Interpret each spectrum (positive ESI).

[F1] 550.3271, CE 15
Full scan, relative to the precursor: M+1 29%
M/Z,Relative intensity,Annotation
184.0728,1000,C5H15NO4P+
104.1076,581,C5H14NO+
124.9995,528,C2H6O4P+
550.3328,516,C30H49NO6P+ precursor
385.2682,222,
185.0766,154,
166.0649,147,C12H8N+
503.3312,146,
162.9453,120,
182.9109,120,
136.9320,109,
502.3087,100,C29H45NO4P+ (CH4O2 lost)
131.0892,96,
520.3328,95,
502.3318,95,
135.1173,91,C10H15+
254.0069,91,
256.0063,90,
225.9979,89,
105.0724,81,
114.9867,81,
521.3470,78,
Best ion formula, uncertain: C30H49NO6P+. Class: Glycerophospholipids. Elutes at 756 s.

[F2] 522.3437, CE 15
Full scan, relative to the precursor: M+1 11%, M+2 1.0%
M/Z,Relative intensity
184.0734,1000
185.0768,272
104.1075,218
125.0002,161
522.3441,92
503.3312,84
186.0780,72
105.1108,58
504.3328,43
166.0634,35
Probably LPC 18:2, C26H50NO7P, as [M+H]+. The selected precursor is its M+2 isotope peak. Elutes at 758 s.

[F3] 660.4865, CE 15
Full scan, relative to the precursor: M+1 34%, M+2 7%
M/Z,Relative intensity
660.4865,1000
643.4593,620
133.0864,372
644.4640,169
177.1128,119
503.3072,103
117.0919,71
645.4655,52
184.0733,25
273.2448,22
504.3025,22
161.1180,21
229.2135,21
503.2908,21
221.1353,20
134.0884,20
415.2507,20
Composition C32H70NO12+; not identified further. Elutes at 759 s.

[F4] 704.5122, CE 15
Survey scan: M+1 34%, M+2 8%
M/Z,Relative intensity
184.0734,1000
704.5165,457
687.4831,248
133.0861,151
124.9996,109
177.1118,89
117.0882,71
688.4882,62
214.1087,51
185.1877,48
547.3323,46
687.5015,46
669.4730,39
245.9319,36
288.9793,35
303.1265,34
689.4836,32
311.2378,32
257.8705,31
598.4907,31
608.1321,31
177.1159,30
Ranked ion formulas (unconfirmed): C33H76N3O8P2+, score 0.14. Elutes at 761 s.

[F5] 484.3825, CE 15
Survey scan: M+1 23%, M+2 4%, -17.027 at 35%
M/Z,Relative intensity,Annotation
133.0860,1000,C6H13O3+
327.2006,567,C14H31O8+
177.1113,367,C8H17O4+
467.3584,342,C24H51O8+ (NH3 lost)
467.3486,184,
239.1501,140,C10H23O6+
184.0727,108,C9H12O4+•
244.1768,88,
445.2276,83,
468.3582,71,
439.3283,70,C22H47O8+ (C2H7N lost)
363.2193,70,
227.1765,67,
346.2358,67,
129.0740,67,
484.3808,65,C24H54NO8+ precursor
127.1322,64,
468.3675,63,
161.1094,60,
125.0019,56,
361.2760,56,
229.1917,54,
[M+NH4]+ of C24H50O8; a weak lead is CCCCCCCCCCOCCOCCOCCOCCOCCOCCOCCO or something close to it. Class: Organooxygen compounds. A better scan would help confirm this. Elutes at 763 s.
Possible structures for C24H50O8 [M+NH4]+ (probability): CCCCCCCCCCOCCOCCOCCOCCOCCOCCOCCO, p=53%; CC(C)CCCCCCCOCCOCCOCCOCCOCCOCCOCCO, p=6%; not listed, p=41%

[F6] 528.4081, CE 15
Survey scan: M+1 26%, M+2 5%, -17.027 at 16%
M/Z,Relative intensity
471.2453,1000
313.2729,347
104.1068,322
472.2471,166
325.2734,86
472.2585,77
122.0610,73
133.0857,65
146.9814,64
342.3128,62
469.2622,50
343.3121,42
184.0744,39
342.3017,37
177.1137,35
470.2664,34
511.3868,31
Composition C26H58NO9+; not identified further. A better scan would help confirm this. Some main peaks are unassigned, so the spectrum may be mixed. Elutes at 764 s.

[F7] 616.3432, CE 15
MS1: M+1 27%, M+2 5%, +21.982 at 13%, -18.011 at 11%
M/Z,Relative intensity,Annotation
313.2729,1000,C19H37O3+
532.3032,341,C26H47NO8P+ (CH8O4 lost)
314.2773,198,
133.0876,171,
122.0610,153,C7H8NO+
305.9798,142,
140.0709,121,C7H10NO2+
188.0938,116,
533.3080,108,
599.4321,102,
515.2988,95,C23H48O10P+
514.2947,86,C26H45NO7P+
220.0371,73,C7H11NO5P+
600.4325,70,
514.2849,69,
599.4464,66,
314.2710,65,C18H36NO3+
117.0911,64,C6H13O2+
177.1126,64,C8H17O4+
562.3122,45,
184.0739,44,C5H15NO4P+
599.4227,43,
Ion C27H55NO12P+, likely [M+H]+ of C27H54NO12P; structure open. Class: Glycerophospholipids. Elutes at 765 s.
Possible structures for C27H54NO12P [M+H]+ (probability): CCCCCCCCCCCCCCCC(=O)OCC(O)COP(=O)(O)OCCNCC1(O)OCC(O)C(O)C1O, p=41%; CCCCCCCCCCCCCCCC(=O)OC(CO)COP(=O)(O)OCCNCC1(O)OCC(O)C(O)C1O, p=13%; not listed, p=46%

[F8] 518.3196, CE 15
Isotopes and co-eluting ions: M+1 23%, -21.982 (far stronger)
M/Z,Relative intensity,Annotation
459.2468,1000,C21H41NaO7P+ (C3H9N lost)
313.2728,620,C19H37O3+
184.0734,580,
518.3191,279,C24H50NNaO7P+ precursor
146.9823,255,C2H5NaO4P+
460.2501,225,
104.1073,172,C5H14NO+
314.2764,133,
125.0001,93,
502.3258,40,
461.2550,38,
257.2473,38,
Probably LPC 16:0, C24H50NO7P, as [M+Na]+. Elutes at 767 s.

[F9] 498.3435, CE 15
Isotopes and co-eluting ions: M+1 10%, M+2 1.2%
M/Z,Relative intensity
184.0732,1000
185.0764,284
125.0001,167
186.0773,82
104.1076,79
Composition C24H51NO7P+; not identified further. The selected precursor is its M+2 isotope peak. Elutes at 768 s.

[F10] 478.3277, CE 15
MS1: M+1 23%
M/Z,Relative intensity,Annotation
478.3279,1000,C24H49NO6P+ precursor
125.0009,316,C2H6O4P+
184.0717,185,
419.2557,172,C21H40O6P+ (C3H9N lost)
163.0150,145,C5H8O4P+
163.0196,51,
337.2741,49,C21H37O3+
319.2429,39,C17H36O3P+
105.0694,36,C8H9+
143.0865,32,C11H11+
188.1152,31,
283.2642,28,C18H35O2+
183.1157,28,C7H20O3P+
306.2815,27,C20H36NO+
147.1159,27,
337.2430,27,
254.1076,25,
420.2597,25,
419.3025,24,
165.0469,23,
172.9846,23,
420.2493,23,C20H39NO6P+ (C4H10 lost)
A weak lead: LPC O-16:2, C24H48NO6P, [M+H]+. Elutes at 769 s.

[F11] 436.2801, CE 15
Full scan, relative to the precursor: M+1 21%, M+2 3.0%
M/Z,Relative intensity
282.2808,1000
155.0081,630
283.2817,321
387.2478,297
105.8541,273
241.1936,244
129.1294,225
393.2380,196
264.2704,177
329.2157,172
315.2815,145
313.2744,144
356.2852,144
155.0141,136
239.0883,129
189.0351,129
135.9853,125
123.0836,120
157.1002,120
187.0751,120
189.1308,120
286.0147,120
Composition C21H43NO6P+; not identified further. This ion alone may not settle the call. Elutes at 772 s.

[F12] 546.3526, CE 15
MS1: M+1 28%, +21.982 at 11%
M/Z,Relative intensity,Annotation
184.0722,1000,C9H12O4+•
184.0761,449,C12H10NO+
104.1079,336,C5H14NO+
124.9993,246,C2H6O4P+
185.0767,130,
546.3505,111,C28H53NO7P+ precursor
347.9465,96,
360.1239,69,
476.1714,65,
497.0596,58,
298.3396,54,
146.9819,53,
166.0643,51,C5H13NO3P+
282.1443,47,
250.1918,46,
341.3088,46,
286.1890,43,
485.2607,43,
528.3513,40,
291.1633,38,
341.2903,36,
149.0949,36,
Ion C28H53NO7P+, likely [M+H]+ of C28H52NO7P; structure open. Class: Glycerophospholipids. Elutes at 773 s.

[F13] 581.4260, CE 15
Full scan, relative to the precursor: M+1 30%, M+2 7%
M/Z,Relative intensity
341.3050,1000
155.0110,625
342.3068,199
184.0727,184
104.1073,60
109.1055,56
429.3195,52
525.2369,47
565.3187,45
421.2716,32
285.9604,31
Ranked ion formulas (unconfirmed): C29H62N2O7P+, score 0.10. Fragments with one fitting formula: 104.1073 C5H14NO+. Elutes at 777 s.

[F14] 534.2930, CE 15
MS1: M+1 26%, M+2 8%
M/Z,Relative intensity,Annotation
104.1077,1000,C5H14NO+
475.2181,823,
534.2923,363,C24H50KNO7P+ precursor
184.0726,335,C5H15NO4P+
476.2207,158,
253.0169,107,
178.9993,89,
477.2213,84,
124.9984,83,
194.9935,52,
105.1120,50,
271.9833,48,
255.0282,46,
213.9379,34,
264.2656,34,
166.0618,33,
179.0061,32,
213.9436,31,
Probably LPC 16:0, C24H50NO7P, as [M+K]+. Elutes at 777 s.

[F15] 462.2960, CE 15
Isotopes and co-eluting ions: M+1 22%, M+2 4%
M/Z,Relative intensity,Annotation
171.1176,1000,C13H15+
311.2357,856,
209.1333,637,C16H17+
419.2508,622,
115.0561,508,
131.0860,485,C10H11+
213.1632,464,C16H21+
293.2242,432,C15H34O3P+
133.0882,417,
155.0843,412,C5H16O3P+
159.1158,388,
142.0771,372,C11H10+•
129.0700,342,C10H9+
227.1784,320,C17H23+
177.1140,312,
169.0997,296,C6H18O3P+
353.2293,288,
195.1188,276,
105.0699,272,C8H9+
145.1012,272,C11H13+
167.0882,260,
198.1365,256,
A weak lead: LPE 18:1, C23H46NO7P, [M+H-H2O]+. This ion alone may not settle the call. Elutes at 782 s.

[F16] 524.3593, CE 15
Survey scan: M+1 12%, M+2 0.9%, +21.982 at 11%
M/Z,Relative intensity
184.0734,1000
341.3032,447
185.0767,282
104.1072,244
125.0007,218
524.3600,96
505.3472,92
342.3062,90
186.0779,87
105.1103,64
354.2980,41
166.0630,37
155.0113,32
Best ion formula, uncertain: C26H53NO7P+. The selected precursor is its M+2 isotope peak. Elutes at 786 s.

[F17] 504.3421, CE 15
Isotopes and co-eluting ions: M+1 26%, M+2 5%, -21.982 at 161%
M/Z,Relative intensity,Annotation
445.2675,1000,C21H43NaO6P+ (C3H9N lost)
504.3419,389,C24H52NNaO6P+ precursor
446.2677,129,C20H42NNaO6P+ (C4H10 lost)
446.2764,128,
104.1072,125,C5H14NO+
339.2860,75,C19H40NaO3+
365.3047,50,
125.0001,39,
163.0156,30,
Probably LPC O-16:0, C24H52NO6P, as [M+Na]+. This ion alone may not settle the call. Elutes at 786 s.

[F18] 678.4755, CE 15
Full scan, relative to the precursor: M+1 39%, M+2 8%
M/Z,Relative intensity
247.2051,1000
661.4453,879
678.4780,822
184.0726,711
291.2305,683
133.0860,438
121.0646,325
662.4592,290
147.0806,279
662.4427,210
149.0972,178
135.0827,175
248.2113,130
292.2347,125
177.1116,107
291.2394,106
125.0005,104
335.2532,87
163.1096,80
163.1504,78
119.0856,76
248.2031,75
Fragments with one fitting formula: 149.0972 C10H13O+, 119.0856 C9H11+. Elutes at 793 s.

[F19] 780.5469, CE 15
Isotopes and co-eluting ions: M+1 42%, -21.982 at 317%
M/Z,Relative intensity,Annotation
780.5472,1000,C42H80NNaO8P+ precursor
597.4827,579,
721.4740,386,
184.0733,286,
598.4854,231,
722.4777,168,
575.5011,158,
146.9819,97,C2H5NaO4P+
576.5040,71,
599.4897,45,
723.4802,36,
465.2347,28,
125.0001,19,
Ion C42H80NNaO8P+, likely [M+Na]+ of C42H80NO8P; structure open. Class: Glycerophospholipids. Elutes at 797 s.

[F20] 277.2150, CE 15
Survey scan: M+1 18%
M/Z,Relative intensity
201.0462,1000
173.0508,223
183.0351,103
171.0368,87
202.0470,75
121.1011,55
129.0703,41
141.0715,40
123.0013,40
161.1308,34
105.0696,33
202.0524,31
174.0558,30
Best ion formula, uncertain: C18H29O2+. The call may need more than this one scan. Some main peaks are unassigned, so the spectrum may be mixed. Elutes at 798 s.

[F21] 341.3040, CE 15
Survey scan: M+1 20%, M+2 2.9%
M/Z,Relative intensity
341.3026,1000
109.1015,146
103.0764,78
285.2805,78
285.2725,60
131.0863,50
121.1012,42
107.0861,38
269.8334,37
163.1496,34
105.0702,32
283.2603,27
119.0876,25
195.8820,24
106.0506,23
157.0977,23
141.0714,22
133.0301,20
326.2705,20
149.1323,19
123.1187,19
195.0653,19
Ranked ion formulas (unconfirmed): C21H41O3+, score 0.76. Under C21H41O3+: fragments: 285.2805 C18H37O2+, 163.1496 C12H19+, 149.1323 C11H17+, 131.0863 C10H11+, 121.1012 C9H13+, 109.1015 C8H13+, 107.0861 C8H11+, 105.0702 C8H9+, 103.0764 C5H11O2+. Elutes at 802 s.

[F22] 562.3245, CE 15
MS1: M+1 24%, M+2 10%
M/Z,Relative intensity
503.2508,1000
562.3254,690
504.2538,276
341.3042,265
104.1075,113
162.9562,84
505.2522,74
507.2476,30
Best ion formula, uncertain: C26H54KNO7P+. Elutes at 807 s.

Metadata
MS platform: Waters SYNAPT G2-S
